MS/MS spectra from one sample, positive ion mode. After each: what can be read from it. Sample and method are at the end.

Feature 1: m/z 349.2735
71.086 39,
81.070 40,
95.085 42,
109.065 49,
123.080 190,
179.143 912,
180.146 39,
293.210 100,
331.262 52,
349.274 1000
[M+H]+ of C22H36O3; a weak lead is 12,15-Epoxy-13,14-dimethyleicosa-10,12,14-trienoic acid, CCCCCc1oc(C=CCCCCCCCCC(=O)O)c(C)c1C or something close to it. Likely class: Fatty Acyls. Confidence 0.54. tR 288 s.
Peak assignments: m/z 71.086 C5H11+ | m/z 81.070 C6H9+ | m/z 95.085 C7H11+ | m/z 109.065 C7H9O+ | m/z 123.080 C8H11O+ | m/z 179.143 C12H19O+ | m/z 293.210 C18H29O3+ | m/z 331.262 C22H35O2+ | m/z 349.274 precursor
Candidates for C22H36O3 [M+H]+, with the chance of each: 12,15-Epoxy-13,14-dimethyleicosa-10,12,14-trienoic acid, CCCCCc1oc(C=CCCCCCCCCC(=O)O)c(C)c1C 0.54 | other 0.46

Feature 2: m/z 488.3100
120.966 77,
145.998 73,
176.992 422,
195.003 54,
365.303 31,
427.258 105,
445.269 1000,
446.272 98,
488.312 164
Probably LPE O-18:1, C23H48NO6P, as [M+Na]+. Confidence 0.72. tR 289 s.
Peak assignments: m/z 145.998 C2H6NNaO3P+ | m/z 176.992 C3H7NaO5P+ | m/z 195.003 C3H9NaO6P+ | m/z 427.258 C21H41NaO5P+ | m/z 445.269 C21H43NaO6P+ | m/z 488.312 precursor

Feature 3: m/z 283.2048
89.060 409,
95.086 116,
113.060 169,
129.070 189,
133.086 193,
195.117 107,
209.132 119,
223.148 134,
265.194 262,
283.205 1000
The ion is C20H27O+. Confidence 0.98. tR 289 s.
Peak assignments: m/z 95.086 C7H11+ | m/z 129.070 C10H9+ | m/z 195.117 C15H15+ | m/z 209.132 C16H17+ | m/z 223.148 C17H19+ | m/z 265.194 C20H25+ | m/z 283.205 precursor

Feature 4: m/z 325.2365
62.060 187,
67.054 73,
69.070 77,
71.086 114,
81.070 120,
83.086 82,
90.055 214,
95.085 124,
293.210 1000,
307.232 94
Tentatively the lipid FA 18:3;O2 methyl ester (C19H32O4, [M+H]+). Confidence 0.62. tR 289 s.
Peak assignments: m/z 67.054 C5H7+ | m/z 69.070 C5H9+ | m/z 71.086 C5H11+ | m/z 81.070 C6H9+ | m/z 83.086 C6H11+ | m/z 95.085 C7H11+ | m/z 293.210 C18H29O3+

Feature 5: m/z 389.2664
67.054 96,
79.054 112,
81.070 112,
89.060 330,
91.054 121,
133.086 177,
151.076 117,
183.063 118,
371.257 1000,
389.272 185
Precursor loses H2O to 371.257. Low-mass fragments fit 91.054 C7H7+, 89.060 C4H9O2+, 81.070 C6H9+, 79.054 C6H7+, 67.054 C5H7+. Possible markers: 89.060 (polyethylene glycol unit). tR 290 s.

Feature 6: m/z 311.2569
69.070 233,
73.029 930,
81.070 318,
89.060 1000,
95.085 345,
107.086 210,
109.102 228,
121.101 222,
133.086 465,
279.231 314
Ion C19H35O3+, likely [M+H]+ of C19H34O3; structure open. Confidence 0.78. tR 290 s.
Peak assignments: m/z 69.070 C5H9+ | m/z 73.029 C3H5O2+ | m/z 81.070 C6H9+ | m/z 95.085 C7H11+ | m/z 107.086 C8H11+ | m/z 109.102 C8H13+ | m/z 121.101 C9H13+ | m/z 279.231 C18H31O2+

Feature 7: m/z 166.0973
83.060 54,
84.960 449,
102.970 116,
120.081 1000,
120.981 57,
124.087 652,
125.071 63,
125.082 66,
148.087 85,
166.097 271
Ion C8H12N3O+, likely [M+H]+ of C8H11N3O; structure open. tR 291 s.

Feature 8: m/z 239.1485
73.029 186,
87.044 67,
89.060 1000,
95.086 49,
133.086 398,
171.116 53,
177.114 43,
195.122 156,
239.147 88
[M+H]+ of C10H22O6, probably pentaethylene glycol, OCCOCCOCCOCCOCCO. Likely class: Organooxygen compounds. Confidence 0.86. tR 292 s.
Peak assignments: m/z 73.029 C3H5O2+ | m/z 87.044 C4H7O2+ | m/z 89.060 C4H9O2+ | m/z 95.086 C7H11+ | m/z 133.086 C6H13O3+ | m/z 195.122 C8H19O5+ | m/z 239.147 precursor
Candidates for C10H22O6 [M+H]+, with the chance of each: pentaethylene glycol, OCCOCCOCCOCCOCCO 0.86 | other 0.14

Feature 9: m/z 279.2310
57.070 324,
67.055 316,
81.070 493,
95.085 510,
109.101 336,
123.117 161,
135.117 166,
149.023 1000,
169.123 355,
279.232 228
The ion is C18H31O2+. Confidence 1.00. tR 292 s.
Peak assignments: m/z 57.070 C4H9+ | m/z 67.055 C5H7+ | m/z 81.070 C6H9+ | m/z 95.085 C7H11+ | m/z 109.101 C8H13+ | m/z 123.117 C9H15+ | m/z 135.117 C10H15+ | m/z 169.123 C10H17O2+ | m/z 279.232 precursor

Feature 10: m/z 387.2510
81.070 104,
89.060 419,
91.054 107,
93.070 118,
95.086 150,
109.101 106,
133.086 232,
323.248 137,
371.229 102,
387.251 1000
Ion formula probably C24H35O4+. A better scan would help confirm this. Confidence 0.64. tR 293 s.
Peak assignments: m/z 81.070 C6H9+ | m/z 91.054 C7H7+ | m/z 93.070 C7H9+ | m/z 95.086 C7H11+ | m/z 109.101 C8H13+ | m/z 387.251 precursor

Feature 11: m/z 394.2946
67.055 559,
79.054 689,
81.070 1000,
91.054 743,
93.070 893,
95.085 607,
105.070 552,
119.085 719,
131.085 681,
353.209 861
Ion C23H40NO4+, likely [M+NH4]+ of C23H36O4; structure open. Confidence 0.86. tR 293 s.
Peak assignments: m/z 67.055 C5H7+ | m/z 79.054 C6H7+ | m/z 81.070 C6H9+ | m/z 91.054 C7H7+ | m/z 93.070 C7H9+ | m/z 95.085 C7H11+ | m/z 105.070 C8H9+ | m/z 119.085 C9H11+ | m/z 131.085 C10H11+

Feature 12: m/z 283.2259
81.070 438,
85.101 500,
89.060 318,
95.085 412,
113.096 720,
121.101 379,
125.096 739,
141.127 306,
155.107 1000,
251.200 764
Tentatively the lipid FA 16:2;O methyl ester (C17H30O3, [M+H]+). Confidence 0.61. tR 295 s.
Peak assignments: m/z 81.070 C6H9+ | m/z 85.101 C6H13+ | m/z 95.085 C7H11+ | m/z 113.096 C7H13O+ | m/z 121.101 C9H13+ | m/z 125.096 C8H13O+ | m/z 141.127 C9H17O+ | m/z 155.107 C9H15O2+ | m/z 251.200 C16H27O2+

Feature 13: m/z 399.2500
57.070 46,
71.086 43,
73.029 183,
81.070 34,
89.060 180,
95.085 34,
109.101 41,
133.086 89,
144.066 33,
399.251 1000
Ion formula probably C25H35O4+. A better scan would help confirm this. Confidence 0.83. tR 295 s.
Peak assignments: m/z 57.070 C4H9+ | m/z 71.086 C5H11+ | m/z 73.029 C3H5O2+ | m/z 81.070 C6H9+ | m/z 95.085 C7H11+ | m/z 109.101 C8H13+ | m/z 399.251 precursor

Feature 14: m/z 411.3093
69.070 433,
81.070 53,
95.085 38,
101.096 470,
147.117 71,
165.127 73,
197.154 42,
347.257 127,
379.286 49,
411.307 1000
Formula candidates: C24H43O5+ (score 0.87, explains 97%). If right, neutral C24H42O5, [M+H]+. Assuming C24H43O5+: fragment formulas: 379.286 C23H39O4+, 347.257 C22H35O3+, 197.154 C12H21O2+, 165.127 C11H17O+, 147.117 C11H15+, 101.096 C6H13O+, 95.085 C7H11+, 81.070 C6H9+, 69.070 C5H9+. tR 297 s.

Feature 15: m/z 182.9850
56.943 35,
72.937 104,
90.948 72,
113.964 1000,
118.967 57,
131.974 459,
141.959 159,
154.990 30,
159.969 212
Reads as inorganic or metal-containing ion. Confidence 0.80. tR 297 s.

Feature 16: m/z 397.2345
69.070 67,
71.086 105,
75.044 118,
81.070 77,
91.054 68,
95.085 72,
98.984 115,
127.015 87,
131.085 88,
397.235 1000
Ion formula probably C23H34NaO4+. Confidence 0.68. tR 298 s.
Peak assignments: m/z 69.070 C5H9+ | m/z 71.086 C5H11+ | m/z 75.044 C3H7O2+ | m/z 81.070 C6H9+ | m/z 91.054 C7H7+ | m/z 95.085 C7H11+ | m/z 127.015 C7H4NaO+ | m/z 131.085 C10H11+ | m/z 397.235 precursor
Candidates for C23H34O4 [M+Na]+, with the chance of each: Calcitroate, C=C1C(=CC=C2CCCC3(C)C2CCC3C(C)CC(=O)O)CC(O)CC1O 0.21 | other 0.79

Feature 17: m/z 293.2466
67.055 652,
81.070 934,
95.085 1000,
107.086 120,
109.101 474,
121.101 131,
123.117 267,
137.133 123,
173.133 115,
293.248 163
Tentatively the lipid FA 18:3 methyl ester (C19H32O2, [M+H]+). Confidence 0.59. tR 300 s.
Peak assignments: m/z 67.055 C5H7+ | m/z 81.070 C6H9+ | m/z 95.085 C7H11+ | m/z 107.086 C8H11+ | m/z 109.101 C8H13+ | m/z 121.101 C9H13+ | m/z 123.117 C9H15+ | m/z 137.133 C10H17+ | m/z 293.248 precursor

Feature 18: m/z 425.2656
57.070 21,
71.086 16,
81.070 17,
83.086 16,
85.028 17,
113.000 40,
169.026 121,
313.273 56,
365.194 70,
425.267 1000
[M+H]+ of C20H41O7P; a weak lead is CCCCCCCCCCCCCCCC(=O)OCC(O)COP(=O)(O)OC or something close to it. Confidence 0.64. tR 300 s.
Peak assignments: m/z 57.070 C4H9+ | m/z 71.086 C5H11+ | m/z 81.070 C6H9+ | m/z 83.086 C6H11+ | m/z 85.028 C4H5O2+ | m/z 113.000 CH6O4P+ | m/z 169.026 C4H10O5P+ | m/z 313.273 C19H37O3+ | m/z 425.267 precursor
Candidates for C20H41O7P [M+H]+, with the chance of each: CCCCCCCCCCCCCCCC(=O)OCC(O)COP(=O)(O)OC 0.64 | CCCCCCCCCCCCCCCC(=O)OC(CO)COP(=O)(O)OC (in silico) 0.03 | other 0.33

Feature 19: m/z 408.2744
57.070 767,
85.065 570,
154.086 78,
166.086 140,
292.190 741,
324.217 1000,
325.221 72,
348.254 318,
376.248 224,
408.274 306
Ion formula probably C23H38NO5+. Confidence 0.78. tR 301 s.
Peak assignments: m/z 57.070 C4H9+ | m/z 85.065 C5H9O+ | m/z 154.086 C8H12NO2+ | m/z 166.086 C9H12NO2+ | m/z 292.190 C17H26NO3+ | m/z 324.217 C18H30NO4+ | m/z 348.254 C21H34NO3+ | m/z 376.248 C22H34NO4+ | m/z 408.274 precursor

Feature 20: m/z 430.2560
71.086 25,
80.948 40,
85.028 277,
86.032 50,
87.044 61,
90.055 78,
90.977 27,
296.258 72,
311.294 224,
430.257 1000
Ion formula probably C23H37NNaO5+. This ion alone may not settle the call. Confidence 0.77. tR 302 s.
Peak assignments: m/z 71.086 C5H11+ | m/z 85.028 C4H5O2+ | m/z 87.044 C4H7O2+ | m/z 90.055 C3H8NO2+ | m/z 296.258 C18H34NO2+ | m/z 430.257 precursor

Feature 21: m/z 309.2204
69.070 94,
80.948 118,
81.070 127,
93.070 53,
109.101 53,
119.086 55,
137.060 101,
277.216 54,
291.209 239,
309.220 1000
Low-mass fragments fit 119.086 C9H11+, 109.101 C8H13+, 93.070 C7H9+, 81.070 C6H9+, 69.070 C5H9+. tR 303 s.

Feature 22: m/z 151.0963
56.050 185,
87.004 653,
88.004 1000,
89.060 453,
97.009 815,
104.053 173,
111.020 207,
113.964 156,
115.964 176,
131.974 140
Ion formula probably C6H15O4+. Much of the strong signal is not assigned to this ion. tR 303 s.

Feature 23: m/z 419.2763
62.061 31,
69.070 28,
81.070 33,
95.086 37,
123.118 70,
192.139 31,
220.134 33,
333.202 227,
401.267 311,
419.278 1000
Precursor loses H2O to 401.267. Low-mass fragments fit 123.118 C9H15+, 95.086 C7H11+, 81.070 C6H9+, 69.070 C5H9+, 62.061 C2H8NO+. tR 304 s.

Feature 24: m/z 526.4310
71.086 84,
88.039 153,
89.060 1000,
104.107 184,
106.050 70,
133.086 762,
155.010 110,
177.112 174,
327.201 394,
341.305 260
Ion C27H60NO8+, likely [M+NH4]+ of C27H56O8; structure open. Confidence 0.80. tR 306 s.
Peak assignments: m/z 71.086 C5H11+ | m/z 327.201 C14H31O8+
Candidates for C27H56O8 [M+NH4]+, with the chance of each: CCCCCCCCCCCCCOCCOCCOCCOCCOCCOCCOCCO 0.22 | CCCCCCCCCCCC(C)OCCOCCOCCOCCOCCOCCOCCO (in silico) 0.06 | CC(C)CCCCCCCCCCOCCOCCOCCOCCOCCOCCOCCO 0.04 | other 0.68

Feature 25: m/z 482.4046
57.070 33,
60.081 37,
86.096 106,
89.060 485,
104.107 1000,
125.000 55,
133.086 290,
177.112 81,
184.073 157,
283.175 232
Ion formula probably C25H56NO7+. Confidence 0.76. tR 307 s.
Peak assignments: m/z 283.175 C12H27O7+

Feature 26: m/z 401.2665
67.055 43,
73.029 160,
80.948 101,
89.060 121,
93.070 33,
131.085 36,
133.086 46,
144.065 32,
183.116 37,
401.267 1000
Ion formula probably C25H37O4+. A better scan would help confirm this. Confidence 0.84. tR 307 s.
Peak assignments: m/z 67.055 C5H7+ | m/z 73.029 C3H5O2+ | m/z 93.070 C7H9+ | m/z 131.085 C10H11+ | m/z 183.116 C14H15+ | m/z 401.267 precursor

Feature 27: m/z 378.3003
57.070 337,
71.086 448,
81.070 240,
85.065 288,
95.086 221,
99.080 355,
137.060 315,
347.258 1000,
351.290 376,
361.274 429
The ion is C23H40NO3+. A better scan would help confirm this. Confidence 0.95. tR 308 s.
Peak assignments: m/z 57.070 C4H9+ | m/z 71.086 C5H11+ | m/z 81.070 C6H9+ | m/z 85.065 C5H9O+ | m/z 95.086 C7H11+ | m/z 99.080 C6H11O+ | m/z 137.060 C8H9O2+ | m/z 347.258 C22H35O3+ | m/z 351.290 C22H39O3+ | m/z 361.274 C23H37O3+

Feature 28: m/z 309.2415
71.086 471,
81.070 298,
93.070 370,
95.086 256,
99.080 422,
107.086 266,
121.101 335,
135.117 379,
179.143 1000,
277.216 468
Tentatively the lipid FA 18:3;O methyl ester (C19H32O3, [M+H]+). Confidence 0.65. tR 308 s.
Peak assignments: m/z 71.086 C5H11+ | m/z 81.070 C6H9+ | m/z 93.070 C7H9+ | m/z 95.086 C7H11+ | m/z 99.080 C6H11O+ | m/z 107.086 C8H11+ | m/z 121.101 C9H13+ | m/z 135.117 C10H15+ | m/z 179.143 C12H19O+ | m/z 277.216 C18H29O2+

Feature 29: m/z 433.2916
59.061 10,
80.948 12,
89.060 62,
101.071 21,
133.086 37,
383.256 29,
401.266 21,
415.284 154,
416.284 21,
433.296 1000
Formula candidates: C24H42NaO5+ (score 0.32, explains 66%). Precursor loses CH4O to 401.266. Low-mass fragments fit 101.071 C4H9N2O+, 89.060 C4H9O2+, 59.061 C2H7N2+. Possible markers: 89.060 (polyethylene glycol unit). tR 309 s.

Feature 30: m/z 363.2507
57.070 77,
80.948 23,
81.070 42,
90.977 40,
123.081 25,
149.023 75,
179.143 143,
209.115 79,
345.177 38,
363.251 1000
Ion formula probably C20H36NaO4+. This ion alone may not settle the call. Confidence 0.88. tR 310 s.
Peak assignments: m/z 57.070 C4H9+ | m/z 81.070 C6H9+ | m/z 123.081 C8H11O+ | m/z 179.143 C12H19O+ | m/z 209.115 C10H18NaO3+ | m/z 363.251 precursor

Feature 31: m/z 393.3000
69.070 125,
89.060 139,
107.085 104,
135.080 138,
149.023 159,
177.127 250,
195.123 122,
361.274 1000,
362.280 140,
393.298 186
Formula candidates: C24H41O4+ (score 0.75, explains 87%). Assuming C24H41O4+: fragments: 361.274 C23H37O3+, 177.127 C12H17O+, 149.023 C8H5O3+, 135.080 C9H11O+, 107.085 C8H11+, 69.070 C5H9+. Precursor loses CH4O to 361.274. tR 310 s.

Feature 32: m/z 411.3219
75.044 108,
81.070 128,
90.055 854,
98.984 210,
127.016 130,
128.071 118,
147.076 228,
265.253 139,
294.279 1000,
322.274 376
Ion C23H43N2O4+, likely [M+H]+ of C23H42N2O4; structure open. Confidence 0.89. tR 311 s.
Peak assignments: m/z 75.044 C3H7O2+ | m/z 81.070 C6H9+ | m/z 90.055 C3H8NO2+ | m/z 128.071 C6H10NO2+ | m/z 147.076 C5H11N2O3+ | m/z 265.253 C18H33O+ | m/z 294.279 C19H36NO+ | m/z 322.274 C20H36NO2+

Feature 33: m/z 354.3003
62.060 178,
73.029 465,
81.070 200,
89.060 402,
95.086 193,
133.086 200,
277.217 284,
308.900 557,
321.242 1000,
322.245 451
Ion formula probably C21H40NO3+. Confidence 0.66. tR 311 s.
Peak assignments: m/z 62.060 C2H8NO+ | m/z 73.029 C3H5O2+ | m/z 81.070 C6H9+ | m/z 95.086 C7H11+ | m/z 277.217 C18H29O2+

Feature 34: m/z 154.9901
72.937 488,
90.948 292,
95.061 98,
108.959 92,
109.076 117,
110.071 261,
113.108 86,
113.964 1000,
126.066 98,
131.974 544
Probably not a sample metabolite as such: iron adduct ion, FeC4H7N2O+. Confidence 0.94. tR 312 s.

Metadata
Source given for the study: environmental samples
MS platform: Q Exactive
Preparation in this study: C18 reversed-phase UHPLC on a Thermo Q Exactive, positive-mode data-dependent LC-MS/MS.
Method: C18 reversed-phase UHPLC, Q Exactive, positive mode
Study: EMP 500 Metabolomics
